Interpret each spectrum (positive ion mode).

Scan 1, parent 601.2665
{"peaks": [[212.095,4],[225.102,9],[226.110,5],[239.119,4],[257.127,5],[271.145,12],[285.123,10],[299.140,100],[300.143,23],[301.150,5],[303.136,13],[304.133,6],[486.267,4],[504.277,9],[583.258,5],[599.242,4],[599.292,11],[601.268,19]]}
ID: C33H37N4O7+; most likely C33H36N4O7 as [M+H]+. No structure assigned. Likely class: Tetrapyrroles and derivatives. Confidence 0.89. Eluted at 4.5 min.
Fragment ions: 225.102: C14H13N2O+; 239.119: C15H15N2O+; 271.145: C16H19N2O2+; 285.123: C16H17N2O3+; 299.140: C17H19N2O3+; 303.136: C16H19N2O4+; 486.267: C31H36NO4+ (C2HN3O3 lost); 583.258: C33H35N4O6+ (H2O lost); 601.268: C33H37N4O7+ precursor

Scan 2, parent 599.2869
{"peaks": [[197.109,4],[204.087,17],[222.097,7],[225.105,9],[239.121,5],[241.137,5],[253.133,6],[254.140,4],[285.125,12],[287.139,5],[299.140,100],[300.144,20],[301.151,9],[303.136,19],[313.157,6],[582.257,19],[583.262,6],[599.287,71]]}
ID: Tentative composition C34H39N4O6+. This scan alone may not settle the call. Confidence 0.78. Eluted at 4.6 min.
Possible structures for C34H38N4O6 [M+H]+ (probability): CN1CCC23c4c5ccc(O)c4OC2C(=NN=C2CCC4(O)C6Cc7ccc(O)c8c7C4(CCN6C)C2O8)CCC3(O)C1C5: 0.15; C=CC1=C(C)C(=O)NC1=Cc1[nH]c(Cc2[nH]c(C=C3NC(=O)C(C)=C3C=C)c(C)c2CCC(=O)OC)c(CCC(=O)O)c1C: 0.04; C=CC1=C(C)C(=O)NC1=Cc1[nH]c(C(C)c2[nH]c(C=C3NC(=O)C(C)=C3C=C)c(C)c2CCC(=O)O)c(CCC(=O)O)c1C: 0.03; C=CC1=C(C)C(=Cc2[nH]c(Cc3[nH]c(C=C4NC(=O)C(C=C)=C4C)c(C)c3CCC(=O)OC)c(CCC(=O)O)c2C)NC1=O: 0.03; something else: 0.75
Fragment ions: 197.109: C13H13N2+; 204.087: C8H14NO5+; 225.105: C14H13N2O+; 253.133: C16H17N2O+; 254.140: C13H20NO4+; 285.125: C16H17N2O3+; 299.140: C17H19N2O3+; 301.151: C12H21N4O5+; 303.136: C16H19N2O4+; 313.157: C18H21N2O3+; 599.287: C34H39N4O6+ precursor

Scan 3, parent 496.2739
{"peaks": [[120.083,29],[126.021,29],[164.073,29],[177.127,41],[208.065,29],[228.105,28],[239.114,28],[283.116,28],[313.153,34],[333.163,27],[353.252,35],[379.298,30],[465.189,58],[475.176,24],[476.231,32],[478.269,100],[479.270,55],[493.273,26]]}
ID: The ion is C26H42NO6S+. This scan alone may not settle the call. Eluted at 4.4 min.

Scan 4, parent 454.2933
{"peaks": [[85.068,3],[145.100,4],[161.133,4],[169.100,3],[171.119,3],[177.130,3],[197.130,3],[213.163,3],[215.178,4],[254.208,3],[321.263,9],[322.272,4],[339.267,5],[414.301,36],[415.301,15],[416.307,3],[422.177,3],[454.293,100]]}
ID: Tentative composition C26H41NNaO4+. Another ion of the same compound would help confirm this. Confidence 0.86. Eluted at 4.0 min.
Fragment ions: 161.133: C12H17+; 322.272: C18H37NNaO2+ (C8H4O2 lost); 339.267: C22H36NaO+ (C4H5NO3 lost); 454.293: C26H41NNaO4+ precursor

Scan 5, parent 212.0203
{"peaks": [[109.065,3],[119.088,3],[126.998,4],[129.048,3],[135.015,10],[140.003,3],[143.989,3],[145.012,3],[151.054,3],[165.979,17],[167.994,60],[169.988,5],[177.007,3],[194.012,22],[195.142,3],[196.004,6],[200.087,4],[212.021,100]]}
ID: Tentatively 2-(1,3-benzothiazol-2-ylsulfanyl)ethanol, OCCSc1nc2ccccc2s1 (C9H9NOS2, [M+H]+). Likely class: Benzothiazoles. This scan alone may not settle the call. Confidence 0.56. Eluted at 4.0 min.
Possible structures for C9H9NOS2 [M+H]+ (probability): 2-(1,3-benzothiazol-2-ylsulfanyl)ethanol, OCCSc1nc2ccccc2s1: 0.56; something else: 0.44
Fragment ions: 109.065: C7H9O+ (C2HNS2 lost); 135.015: C7H5NS+•; 145.012: C9H5S+ (H5NOS lost); 165.979: C7H4NS2+ (C2H6O lost); 167.994: C7H6NS2+ (C2H4O lost); 212.021: C9H10NOS2+ precursor

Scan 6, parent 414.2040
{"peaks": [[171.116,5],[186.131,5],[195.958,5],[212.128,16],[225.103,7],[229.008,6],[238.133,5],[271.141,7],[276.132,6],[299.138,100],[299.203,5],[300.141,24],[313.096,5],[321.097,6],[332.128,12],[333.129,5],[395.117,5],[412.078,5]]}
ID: Tentative composition C22H28N3O5+. Eluted at 3.7 min.

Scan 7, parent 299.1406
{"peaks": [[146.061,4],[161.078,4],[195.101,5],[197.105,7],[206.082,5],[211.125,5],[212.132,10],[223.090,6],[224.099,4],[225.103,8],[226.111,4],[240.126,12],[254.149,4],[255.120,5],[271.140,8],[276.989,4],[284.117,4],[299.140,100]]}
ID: Tentative composition C17H19N2O3+. Eluted at 4.4 min.

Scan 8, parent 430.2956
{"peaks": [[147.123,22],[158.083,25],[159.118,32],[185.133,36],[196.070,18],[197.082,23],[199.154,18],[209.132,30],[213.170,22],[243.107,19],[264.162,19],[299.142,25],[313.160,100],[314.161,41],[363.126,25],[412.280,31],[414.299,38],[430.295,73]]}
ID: Tentative composition C26H40NO4+. May be an in-source fragment. Much of the strong signal is not assigned to this ion. Eluted at 4.1 min.

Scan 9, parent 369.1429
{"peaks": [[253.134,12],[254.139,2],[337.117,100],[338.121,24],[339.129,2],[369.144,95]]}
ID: Tentative composition C18H22N2NaO5+. Another ion of the same compound would help confirm this. Confidence 0.72. Eluted at 4.2 min.
Fragment ions: 253.134: C16H17N2O+ (C2H5NaO4 lost); 337.117: C17H18N2NaO4+ (CH4O lost); 369.144: C18H22N2NaO5+ precursor

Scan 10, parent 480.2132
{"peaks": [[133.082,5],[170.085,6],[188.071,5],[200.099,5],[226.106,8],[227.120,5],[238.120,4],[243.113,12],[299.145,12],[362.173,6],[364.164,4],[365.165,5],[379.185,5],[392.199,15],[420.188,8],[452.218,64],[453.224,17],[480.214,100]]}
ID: Losses from the precursor: CO to 452.218. Eluted at 3.9 min.

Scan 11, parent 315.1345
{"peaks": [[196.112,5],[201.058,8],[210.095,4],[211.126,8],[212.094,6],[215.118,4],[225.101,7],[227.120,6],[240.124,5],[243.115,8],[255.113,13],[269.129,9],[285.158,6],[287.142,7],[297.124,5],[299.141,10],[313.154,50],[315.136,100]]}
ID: C17H19N2O4+; most likely C17H18N2O4 as [M+H]+. No structure assigned. Eluted at 4.3 min.

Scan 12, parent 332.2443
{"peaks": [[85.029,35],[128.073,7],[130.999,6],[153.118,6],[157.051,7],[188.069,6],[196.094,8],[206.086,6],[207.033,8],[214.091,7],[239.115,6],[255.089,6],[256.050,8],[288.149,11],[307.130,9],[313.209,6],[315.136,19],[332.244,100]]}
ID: Tentative composition C17H34NO5+. This scan alone may not settle the call. Eluted at 3.9 min.

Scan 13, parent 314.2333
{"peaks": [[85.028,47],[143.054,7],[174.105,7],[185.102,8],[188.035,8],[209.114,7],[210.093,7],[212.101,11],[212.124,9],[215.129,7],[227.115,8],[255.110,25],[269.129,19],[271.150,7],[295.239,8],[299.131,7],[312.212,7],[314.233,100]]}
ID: Tentative composition C17H32NO4+. Eluted at 4.5 min.

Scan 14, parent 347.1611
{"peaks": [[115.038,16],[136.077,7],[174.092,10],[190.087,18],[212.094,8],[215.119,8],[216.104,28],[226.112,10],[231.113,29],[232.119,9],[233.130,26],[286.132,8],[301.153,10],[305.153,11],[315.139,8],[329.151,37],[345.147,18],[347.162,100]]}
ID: C18H23N2O5+; most likely C18H22N2O5 as [M+H]+. No structure assigned. Confidence 0.80. Eluted at 4.2 min.
Fragment ions: 136.077: C8H10NO+; 174.092: C11H12NO+ (C7H11NO4 lost); 190.087: C11H12NO2+ (C7H11NO3 lost); 212.094: C10H14NO4+ (C8H9NO lost); 215.119: C13H15N2O+ (C5H8O4 lost); 226.112: C14H14N2O+•; 231.113: C13H15N2O2+ (C5H8O3 lost); 233.130: C13H17N2O2+ (C5H6O3 lost); 286.132: C16H18N2O3+•; 329.151: C18H21N2O4+ (H2O lost); 347.162: C18H23N2O5+ precursor

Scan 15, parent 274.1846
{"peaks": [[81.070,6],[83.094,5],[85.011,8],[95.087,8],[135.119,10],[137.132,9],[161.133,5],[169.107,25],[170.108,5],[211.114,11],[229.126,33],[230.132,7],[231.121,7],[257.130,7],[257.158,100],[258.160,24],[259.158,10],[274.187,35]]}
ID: The ion is C14H28NO2S+. This scan alone may not settle the call. Confidence 0.90. Eluted at 4.6 min.
Fragment ions: 81.070: C6H9+ (C8H19NO2S lost); 85.011: C4H5S+ (C10H23NO2 lost); 95.087: C7H11+ (C7H17NO2S lost); 137.132: C10H17+ (C4H11NO2S lost); 161.133: C12H17+ (C2H11NO2S lost); 229.126: C12H21O2S+ (C2H7N lost); 257.158: C14H25O2S+ (NH3 lost); 274.187: C14H28NO2S+ precursor

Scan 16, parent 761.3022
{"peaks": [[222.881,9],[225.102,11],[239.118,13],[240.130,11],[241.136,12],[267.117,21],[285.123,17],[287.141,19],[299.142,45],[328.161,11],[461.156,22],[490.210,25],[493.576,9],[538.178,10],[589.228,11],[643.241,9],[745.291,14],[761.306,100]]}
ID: C39H45N4O12+; most likely C39H44N4O12 as [M+H]+. No structure assigned. Likely class: Tetrapyrroles and derivatives. Confidence 0.75. Eluted at 3.7 min.
Possible structures for C39H44N4O12 [M+H]+ (probability): Bilirubin glucuronide, C=CC1=C(C)C(=Cc2[nH]c(Cc3[nH]c(C=C4NC(=O)C(C)=C4C=C)c(C)c3CCC(=O)O)c(CCC(=O)OC3OC(C(=O)O)C(O)C(O)C3O)c2C)NC1=O: 0.21; mono(glucosyluronic acid)bilirubin, C=CC1=C(C)C(=Cc2[nH]c(Cc3[nH]c(C=C4NC(=O)C(C)=C4C=C)c(C)c3CCC(=O)OC3OC(C(=O)O)C(O)C(O)C3O)c(CCC(=O)O)c2C)NC1=O: 0.13; C=CC1=C(C)C(=Cc2[nH]c(Cc3[nH]c(C=C4NC(=O)C(C)=C4C=C)c(C)c3CCC(=O)O)c(CCC(=O)OC3C(O)OC(C(=O)O)C(O)C3O)c2C)NC1=O: 0.05; C=CC1=C(C)C(=Cc2[nH]c(Cc3[nH]c(C=C4NC(=O)C(C)=C4C=C)c(C)c3CCC(=O)O)c(CCC(=O)OC3C(O)C(O)OC(C(=O)O)C3O)c2C)NC1=O: 0.04; C=CC1=C(C)C(=CC2=NC(Cc3[nH]c(C=C4NC(=O)C(C)=C4C=C)c(C)c3CCC(=O)OC3OC(C(=O)O)C(O)C(O)C3O)C(CCC(=O)O)=C2C)NC1=O: 0.04; something else: 0.53
Fragment ions: 225.102: C14H13N2O+; 239.118: C15H15N2O+; 241.136: C15H17N2O+; 267.117: C21H15+; 285.123: C13H19NO6+•; 287.141: C16H19N2O3+; 299.142: C17H19N2O3+; 328.161: C12H26NO9+; 490.210: C25H32NO9+; 643.241: C34H35N4O9+ (C5H10O3 lost); 745.291: C39H43N3O12+•; 761.306: C39H45N4O12+ precursor

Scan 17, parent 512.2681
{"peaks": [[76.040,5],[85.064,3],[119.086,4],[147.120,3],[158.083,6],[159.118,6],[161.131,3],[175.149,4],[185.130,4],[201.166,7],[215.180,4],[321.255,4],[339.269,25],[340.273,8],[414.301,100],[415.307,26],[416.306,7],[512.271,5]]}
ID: Tentative composition C26H42NO7S+. Confidence 0.61. Eluted at 3.9 min.
Possible structures (probability): CC(CCC(=O)NCC(=O)O)C1CCC2C3C(O)CC4CC(OS(=O)(=O)O)CCC4(C)C3CCC12C as [M+H-H2O]+: 0.09; CC(CCC(=O)NCC(=O)O)C1CCC2C3CC=C4CC(OS(=O)(=O)O)CCC4(C)C3CCC12C as [M+H]+: 0.06; glycochenodeoxycholic acid 7-sulfate, CC(CCC(=O)NCC(=O)O)C1CCC2C3C(OS(=O)(=O)O)CC4CC(O)CCC4(C)C3CCC12C as [M+H-H2O]+: 0.06; something else: 0.79
Fragment ions: 76.040: C2H6NO2+; 119.086: C9H11+; 158.083: C7H12NO3+; 159.118: C12H15+; 175.149: C13H19+; 201.166: C15H21+; 215.180: C16H23+; 339.269: C24H35O+ (C2H7NO6S lost); 414.301: C26H40NO3+ (H2O4S lost); 512.271: C26H42NO7S+ precursor

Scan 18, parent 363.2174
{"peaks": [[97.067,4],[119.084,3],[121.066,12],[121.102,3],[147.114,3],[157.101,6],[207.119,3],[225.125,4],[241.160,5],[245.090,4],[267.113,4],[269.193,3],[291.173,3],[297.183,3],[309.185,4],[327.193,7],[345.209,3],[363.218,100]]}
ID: Likely Hydrocortisone, CC12CCC(=O)C=C1CCC1C2C(O)CC2(C)C1CCC2(O)C(=O)CO or a close isomer (C21H30O5, [M+H]+). Eluted at 3.7 min.

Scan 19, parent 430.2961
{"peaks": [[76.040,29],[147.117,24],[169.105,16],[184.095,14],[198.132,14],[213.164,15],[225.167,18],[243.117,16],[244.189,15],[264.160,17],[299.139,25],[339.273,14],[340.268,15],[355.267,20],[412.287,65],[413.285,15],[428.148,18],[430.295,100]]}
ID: Tentative composition C26H40NO4+. Eluted at 4.6 min.

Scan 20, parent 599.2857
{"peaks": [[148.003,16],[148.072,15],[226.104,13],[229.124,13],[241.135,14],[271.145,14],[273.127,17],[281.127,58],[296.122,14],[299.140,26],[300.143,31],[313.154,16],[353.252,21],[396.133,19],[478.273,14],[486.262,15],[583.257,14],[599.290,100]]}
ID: Tentative composition C34H39N4O6+. This scan alone may not settle the call. Confidence 0.66. Eluted at 3.9 min.
Fragment ions: 148.072: C4H10N3O3+; 226.104: C6H16N3O6+; 229.124: C15H17O2+; 241.135: C15H17N2O+; 271.145: C16H19N2O2+; 281.127: C12H17N4O4+; 296.122: C22H16O+•; 299.140: C17H19N2O3+; 300.143: C12H20N4O5+•; 353.252: C24H33O2+; 396.133: C21H20N2O6+•; 583.257: C33H35N4O6+ (CH4 lost); 599.290: C34H39N4O6+ precursor

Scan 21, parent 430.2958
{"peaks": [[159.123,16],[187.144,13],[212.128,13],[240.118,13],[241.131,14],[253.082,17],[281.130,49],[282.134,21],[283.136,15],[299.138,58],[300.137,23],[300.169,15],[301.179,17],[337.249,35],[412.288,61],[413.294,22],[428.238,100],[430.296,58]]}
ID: Tentative composition C26H40NO4+. Much of the strong signal is not assigned to this ion. Eluted at 3.8 min.

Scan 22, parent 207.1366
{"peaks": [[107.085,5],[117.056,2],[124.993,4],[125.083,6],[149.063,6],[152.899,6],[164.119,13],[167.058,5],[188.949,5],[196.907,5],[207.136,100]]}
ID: Tentative composition C11H20NaO2+. Another ion of the same compound would help confirm this. Eluted at 4.2 min.

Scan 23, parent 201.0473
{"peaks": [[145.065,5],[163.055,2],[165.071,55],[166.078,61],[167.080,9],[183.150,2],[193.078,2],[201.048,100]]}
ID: The ion is C13H10Cl+. This scan alone may not settle the call. Confidence 0.97. Eluted at 4.4 min.
Possible structures for C13H11ClO [M+H-H2O]+ (probability): 4-Chlorobenzhydrol, OC(c1ccccc1)c1ccc(Cl)cc1: 0.37; (2-chlorophenyl)(phenyl)methanol, OC(c1ccccc1)c1ccccc1Cl: 0.20; something else: 0.43
Fragment ions: 165.071: C13H9+ (HCl lost); 166.078: C13H10+•; 201.048: C13H10Cl+ precursor

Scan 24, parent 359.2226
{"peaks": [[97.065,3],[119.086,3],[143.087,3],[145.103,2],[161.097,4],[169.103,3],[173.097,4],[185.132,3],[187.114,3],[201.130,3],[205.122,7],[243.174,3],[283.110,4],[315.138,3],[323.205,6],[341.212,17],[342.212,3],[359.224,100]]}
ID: Tentatively Canrenoic acid, CC12CCC(=O)C=C1C=CC1C2CCC2(C)C1CCC2(O)CCC(=O)O (C22H30O4, [M+H]+). Likely class: Steroids and steroid derivatives. Confidence 0.58. Eluted at 4.6 min.
Possible structures for C22H30O4 [M+H]+ (probability): Canrenoic acid, CC12CCC(=O)C=C1C=CC1C2CCC2(C)C1CCC2(O)CCC(=O)O: 0.58; CC12CC(O)C(=O)C=C1C=CC1C2CCC2(C)C(CCC(=O)O)CCC12: 0.04; something else: 0.38
Fragment ions: 97.065: C6H9O+; 119.086: C9H11+; 143.087: C11H11+; 145.103: C11H13+; 161.097: C11H13O+ (C11H18O3 lost); 173.097: C12H13O+ (C10H18O3 lost); 185.132: C14H17+ (C8H14O4 lost); 205.122: C13H17O2+ (C9H14O2 lost); 243.174: C17H23O+ (C5H8O3 lost); 341.212: C22H29O3+ (H2O lost); 359.224: C22H31O4+ precursor

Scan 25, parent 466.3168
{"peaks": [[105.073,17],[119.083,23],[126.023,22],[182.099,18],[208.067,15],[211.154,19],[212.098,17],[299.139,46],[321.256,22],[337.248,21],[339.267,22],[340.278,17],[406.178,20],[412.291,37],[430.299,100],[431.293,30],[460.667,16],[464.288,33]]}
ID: The ion is C26H44NO6+. Eluted at 4.6 min.

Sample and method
Organism: Homo sapiens
Instrument: maXis 4G
Preparation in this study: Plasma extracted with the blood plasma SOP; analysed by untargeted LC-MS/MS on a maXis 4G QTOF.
Run details: clinical group: liver cirrhosis; material: blood plasma
Study: Nobel twin study blood plasma
